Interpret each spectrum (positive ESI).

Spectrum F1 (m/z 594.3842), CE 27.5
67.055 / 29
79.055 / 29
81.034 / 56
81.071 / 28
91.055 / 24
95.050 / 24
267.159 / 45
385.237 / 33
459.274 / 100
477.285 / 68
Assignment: Low-mass fragments fit 95.050 C6H7O+, 91.055 C7H7+. Commonly read as 91.055 (benzyl or tropylium), though other structures fit.

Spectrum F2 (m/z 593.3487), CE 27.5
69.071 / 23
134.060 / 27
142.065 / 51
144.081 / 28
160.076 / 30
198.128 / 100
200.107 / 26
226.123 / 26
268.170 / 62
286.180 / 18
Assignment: Low-mass fragments fit 144.081 C10H10N+, 142.065 C10H8N+. Ranked ion formulas (unconfirmed): C37H45N4O3+ (score 0.09, explains 91%).

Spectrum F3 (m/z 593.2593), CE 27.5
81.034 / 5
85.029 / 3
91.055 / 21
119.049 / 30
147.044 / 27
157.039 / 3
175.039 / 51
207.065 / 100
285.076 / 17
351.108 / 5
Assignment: Tentative composition C30H41O12+. (p = 0.84).
Peak assignments: 81.034 C5H5O+; 91.055 C7H7+; 119.049 C8H7O+; 147.044 C9H7O2+; 175.039 C10H7O3+; 207.065 C11H11O4+; 285.076 C16H13O5+; 351.108 C17H19O8+

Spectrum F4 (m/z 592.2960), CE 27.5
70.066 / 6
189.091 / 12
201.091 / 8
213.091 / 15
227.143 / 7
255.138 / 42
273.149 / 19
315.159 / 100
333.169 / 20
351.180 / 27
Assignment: Tentative composition C27H46NO13+. (p = 0.82).
Peak assignments: 189.091 C12H13O2+; 201.091 C13H13O2+; 213.091 C14H13O2+; 227.143 C16H19O+; 255.138 C17H19O2+; 273.149 C17H21O3+; 315.159 C19H23O4+; 351.180 C19H27O6+

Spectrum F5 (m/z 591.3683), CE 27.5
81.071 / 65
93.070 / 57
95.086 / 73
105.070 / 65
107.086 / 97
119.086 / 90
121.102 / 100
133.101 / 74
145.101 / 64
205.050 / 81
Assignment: Tentative composition C37H51O6+. (p = 0.89).
Peak assignments: 81.071 C6H9+; 93.070 C7H9+; 95.086 C7H11+; 105.070 C8H9+; 107.086 C8H11+; 119.086 C9H11+; 121.102 C9H13+; 133.101 C10H13+; 145.101 C11H13+; 205.050 C11H9O4+

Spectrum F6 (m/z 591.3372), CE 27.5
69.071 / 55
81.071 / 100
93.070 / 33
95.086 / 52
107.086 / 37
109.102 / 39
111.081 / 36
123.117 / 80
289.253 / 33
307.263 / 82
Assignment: Low-mass fragments fit 123.117 C9H15+, 111.081 C7H11O+, 109.102 C8H13+, 107.086 C8H11+, 95.086 C7H11+, 93.070 C7H9+.

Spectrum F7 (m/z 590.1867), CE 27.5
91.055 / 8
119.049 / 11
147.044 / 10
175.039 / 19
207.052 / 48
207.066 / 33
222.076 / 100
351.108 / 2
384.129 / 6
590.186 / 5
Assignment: C28H32NO13+; most likely C28H31NO13 as [M+H]+. No structure assigned. (p = 0.86).
Peak assignments: 91.055 C7H7+; 119.049 C8H7O+; 147.044 C9H7O2+; 175.039 C10H7O3+; 207.052 C10H9NO4+•; 222.076 C11H12NO4+; 384.129 C17H22NO9+; 590.186 precursor

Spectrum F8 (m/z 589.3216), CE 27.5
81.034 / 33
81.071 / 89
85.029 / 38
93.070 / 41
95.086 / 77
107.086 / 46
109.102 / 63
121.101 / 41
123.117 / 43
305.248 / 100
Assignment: Low-mass fragments fit 123.117 C9H15+, 121.101 C9H13+, 109.102 C8H13+, 107.086 C8H11+, 95.086 C7H11+, 93.070 C7H9+.

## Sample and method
Organism listed for the study: Citrus trifoliata
Acquired on: Q Exactive
Data set: Reference metabolome of Citrus trifoliata, several tissues, redundant spectra removed
